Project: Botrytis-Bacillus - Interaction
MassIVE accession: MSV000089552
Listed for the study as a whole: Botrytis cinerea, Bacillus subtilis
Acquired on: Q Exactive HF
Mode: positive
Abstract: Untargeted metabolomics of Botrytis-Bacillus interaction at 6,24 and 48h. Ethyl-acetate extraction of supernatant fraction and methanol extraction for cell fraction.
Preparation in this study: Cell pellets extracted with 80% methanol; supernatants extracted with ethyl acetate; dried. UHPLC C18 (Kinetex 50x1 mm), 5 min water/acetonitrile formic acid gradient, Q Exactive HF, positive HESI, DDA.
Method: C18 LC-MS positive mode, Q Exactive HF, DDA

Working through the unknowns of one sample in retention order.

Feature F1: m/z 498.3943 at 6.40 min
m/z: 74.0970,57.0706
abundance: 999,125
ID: Best ion formula, uncertain: C32H52NO3+. (p = 0.82).
Fragment ions: 74.0970 = C4H12N+; 57.0706 = C4H9+

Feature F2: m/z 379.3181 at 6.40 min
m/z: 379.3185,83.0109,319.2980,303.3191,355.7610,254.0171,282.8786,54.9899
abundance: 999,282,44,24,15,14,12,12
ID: Best ion formula, uncertain: C22H44NaO3+. (p = 0.54).
Fragment ions: 379.3185 = C22H44NaO3+ (precursor); 319.2980 = C20H40NaO+ (C2H4O2 lost); 83.0109 = C2H4NaO2+

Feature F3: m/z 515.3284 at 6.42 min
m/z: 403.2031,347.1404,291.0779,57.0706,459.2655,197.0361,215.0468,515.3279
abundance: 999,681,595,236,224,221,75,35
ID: Ion C31H48O4P+, likely [M+H]+ of C31H47O4P; structure open.

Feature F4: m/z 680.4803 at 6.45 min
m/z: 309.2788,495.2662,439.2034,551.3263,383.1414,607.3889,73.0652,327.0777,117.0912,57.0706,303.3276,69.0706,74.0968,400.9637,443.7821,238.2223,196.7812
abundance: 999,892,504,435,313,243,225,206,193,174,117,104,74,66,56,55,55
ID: Best ion formula, uncertain: C42H67NO4P+. This ion alone may not settle the call. (p = 0.74).
Fragment ions: 495.2662 = C30H40O4P+; 439.2034 = C26H32O4P+; 383.1414 = C22H24O4P+; 73.0652 = C4H9O+; 69.0706 = C5H9+; 57.0706 = C4H9+

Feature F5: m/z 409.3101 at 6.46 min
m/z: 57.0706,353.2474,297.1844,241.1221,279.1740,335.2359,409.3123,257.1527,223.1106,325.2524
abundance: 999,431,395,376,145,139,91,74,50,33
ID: Ion C28H41O2+, likely [M+H]+ of C28H40O2; structure open. (p = 0.89).
Candidates for C28H40O2 [M+H]+, with the chance of each: 0.34 CC(C)(C)C1=CC(=C2C=C(C(C)(C)C)C(=O)C(C(C)(C)C)=C2)C=C(C(C)(C)C)C1=O; 0.10 CC(C)(C)C1=CC(=C2C=C(C(C)(C)C)C=C(C(C)(C)C)C2=O)C(=O)C(C(C)(C)C)=C1; 0.06 CCC(C)C1=CC(=C2C=C(C(C)CC)C(=O)C(C(C)CC)=C2)C=C(C(C)CC)C1=O; 0.03 CC(C)(C)C1=CC(=O)C=C(C(C)(C)C)C1=C1C(C(C)(C)C)=CC(=O)C=C1C(C)(C)C; 0.47 none of these
Fragment ions: 409.3123 = C28H41O2+ (precursor); 241.1221 = C16H17O2+; 57.0706 = C4H9+

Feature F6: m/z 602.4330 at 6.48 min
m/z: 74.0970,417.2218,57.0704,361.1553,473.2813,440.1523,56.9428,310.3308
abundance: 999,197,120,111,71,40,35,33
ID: Small ions: 74.0970 C4H12N+, 57.0704 C4H9+.

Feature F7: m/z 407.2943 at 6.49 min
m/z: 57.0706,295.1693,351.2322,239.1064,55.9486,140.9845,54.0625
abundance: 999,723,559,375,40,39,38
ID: Best ion formula, uncertain: C28H39O2+. (p = 0.71).
Candidates for C28H38O2 [M+H]+, with the chance of each: 0.26 CC(C)(C)c1cc2c(c(-c3c(O)c(C(C)(C)C)cc4c3CCCC4)c1O)CCCC2; 0.05 CC(C)=CC1=CC(=C2C=C(C(C)(C)C)C(=O)C(C(C)(C)C)=C2)C=C(C(C)(C)C)C1=O; 0.03 CC(C)C1=CC(=C=C2C=C(C(C)(C)C)C(=O)C(C(C)(C)C)=C2)C=C(C(C)(C)C)C1=O (in silico); 0.66 none of these
Fragment ions: 351.2322 = C24H31O2+ (C4H8 lost); 295.1693 = C20H23O2+; 57.0706 = C4H9+

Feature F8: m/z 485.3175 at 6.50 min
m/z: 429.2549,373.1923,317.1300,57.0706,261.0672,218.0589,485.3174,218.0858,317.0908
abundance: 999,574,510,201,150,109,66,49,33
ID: Best ion formula, uncertain: C30H46O3P+.

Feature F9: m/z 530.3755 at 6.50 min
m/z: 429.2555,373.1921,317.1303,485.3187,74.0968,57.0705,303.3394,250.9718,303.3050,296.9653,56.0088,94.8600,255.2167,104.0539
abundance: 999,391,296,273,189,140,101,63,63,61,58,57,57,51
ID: Losses from the precursor: C2H7N to 485.3187. Small ions: 74.0968 C4H12N+, 57.0705 C4H9+.

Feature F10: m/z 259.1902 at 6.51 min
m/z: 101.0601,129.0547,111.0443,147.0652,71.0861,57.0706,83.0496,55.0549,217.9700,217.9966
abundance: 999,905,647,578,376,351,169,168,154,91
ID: [M+H]+ of C14H26O4; probably Mono(2-ethylhexyl) adipate, CCCCC(CC)COC(=O)CCCCC(=O)O or a near isomer. (p = 0.83).
Candidates for C14H26O4 [M+H]+, with the chance of each: 0.28 Mono(2-ethylhexyl) adipate, CCCCC(CC)COC(=O)CCCCC(=O)O; 0.04 Diisobutyl adipate, CC(C)COC(=O)CCCCC(=O)OCC(C)C; 0.68 none of these
Fragment ions: 147.0652 = C6H11O4+; 129.0547 = C6H9O3+; 111.0443 = C6H7O2+; 101.0601 = C5H9O2+; 83.0496 = C5H7O+; 71.0861 = C5H11+; 57.0706 = C4H9+; 55.0549 = C4H7+

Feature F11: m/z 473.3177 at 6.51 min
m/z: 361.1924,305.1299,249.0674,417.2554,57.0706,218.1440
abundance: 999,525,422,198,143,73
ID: Ion C29H46O3P+, likely [M+H]+ of C29H45O3P; structure open.

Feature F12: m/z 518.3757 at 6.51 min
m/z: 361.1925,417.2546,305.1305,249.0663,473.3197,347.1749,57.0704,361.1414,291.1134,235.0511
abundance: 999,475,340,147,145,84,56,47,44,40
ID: Best ion formula, uncertain: C31H53NO3P+. This ion alone may not settle the call.

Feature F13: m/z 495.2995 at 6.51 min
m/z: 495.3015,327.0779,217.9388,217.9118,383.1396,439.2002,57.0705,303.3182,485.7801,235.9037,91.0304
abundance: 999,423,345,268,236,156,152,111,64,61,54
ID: Ion formula C29H45NaO3P+; adduct and structure open. This ion alone may not settle the call. Much of the strong signal is not assigned to this ion.

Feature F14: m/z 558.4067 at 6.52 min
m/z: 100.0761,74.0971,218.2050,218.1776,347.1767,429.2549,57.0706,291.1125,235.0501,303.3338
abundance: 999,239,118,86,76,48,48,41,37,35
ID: Small ions: 100.0761 C5H10NO+, 74.0971 C4H12N+.

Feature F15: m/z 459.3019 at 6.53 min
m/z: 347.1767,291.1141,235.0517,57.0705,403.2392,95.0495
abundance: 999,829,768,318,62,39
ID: Ion C28H44O3P+, likely [M+H]+ of C28H43O3P; structure open.

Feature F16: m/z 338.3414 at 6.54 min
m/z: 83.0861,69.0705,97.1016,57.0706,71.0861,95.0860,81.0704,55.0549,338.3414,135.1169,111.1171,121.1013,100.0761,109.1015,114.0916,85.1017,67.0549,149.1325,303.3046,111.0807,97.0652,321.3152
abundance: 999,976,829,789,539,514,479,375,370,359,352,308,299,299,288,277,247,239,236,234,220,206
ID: Ion C22H44NO+, likely [M+H]+ of C22H43NO; structure open. (p = 0.94).
Fragment ions: 338.3414 = C22H44NO+ (precursor); 149.1325 = C11H17+; 135.1169 = C10H15+; 121.1013 = C9H13+; 114.0916 = C6H12NO+; 111.1171 = C8H15+; 111.0807 = C7H11O+; 109.1015 = C8H13+; 100.0761 = C5H10NO+; 97.1016 = C7H13+; 97.0652 = C6H9O+; 95.0860 = C7H11+; 85.1017 = C6H13+; 83.0861 = C6H11+; 81.0704 = C6H9+; 71.0861 = C5H11+; 69.0705 = C5H9+; 67.0549 = C5H7+; 57.0706 = C4H9+; 55.0549 = C4H7+

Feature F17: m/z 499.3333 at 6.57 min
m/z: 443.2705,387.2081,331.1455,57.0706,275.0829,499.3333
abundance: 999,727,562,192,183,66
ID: Best ion formula, uncertain: C31H48O3P+.

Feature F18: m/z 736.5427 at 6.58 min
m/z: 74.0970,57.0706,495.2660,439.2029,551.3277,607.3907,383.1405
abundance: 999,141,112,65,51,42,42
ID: Best ion formula, uncertain: C51H71NNaO+. A better scan would help confirm this. (p = 0.86).
Fragment ions: 495.2660 = C35H36NaO+; 74.0970 = C4H12N+; 57.0706 = C4H9+

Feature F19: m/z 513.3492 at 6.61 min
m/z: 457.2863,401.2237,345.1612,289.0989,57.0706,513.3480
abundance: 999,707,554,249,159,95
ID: Best ion formula, uncertain: C32H50O3P+.

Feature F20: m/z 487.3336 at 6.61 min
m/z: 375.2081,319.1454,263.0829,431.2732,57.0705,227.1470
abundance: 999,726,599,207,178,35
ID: Ion C30H48O3P+, likely [M+H]+ of C30H47O3P; structure open.

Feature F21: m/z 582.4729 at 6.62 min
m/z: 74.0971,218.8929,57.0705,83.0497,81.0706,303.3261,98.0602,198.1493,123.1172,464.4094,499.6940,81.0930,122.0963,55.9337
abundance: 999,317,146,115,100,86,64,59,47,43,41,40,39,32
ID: Small ions: 98.0602 C5H8NO+, 83.0497 C5H7O+, 81.0706 C6H9+, 74.0971 C4H12N+, 57.0705 C4H9+.

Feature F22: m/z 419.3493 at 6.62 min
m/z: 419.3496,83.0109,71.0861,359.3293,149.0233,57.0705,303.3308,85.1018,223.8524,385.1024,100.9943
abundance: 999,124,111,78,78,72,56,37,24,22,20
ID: Best ion formula, uncertain: C25H48NaO3+. (p = 0.66).
Fragment ions: 419.3496 = C25H48NaO3+ (precursor); 359.3293 = C23H44NaO+ (C2H4O2 lost); 85.1018 = C6H13+; 83.0109 = C2H4NaO2+; 71.0861 = C5H11+; 57.0705 = C4H9+
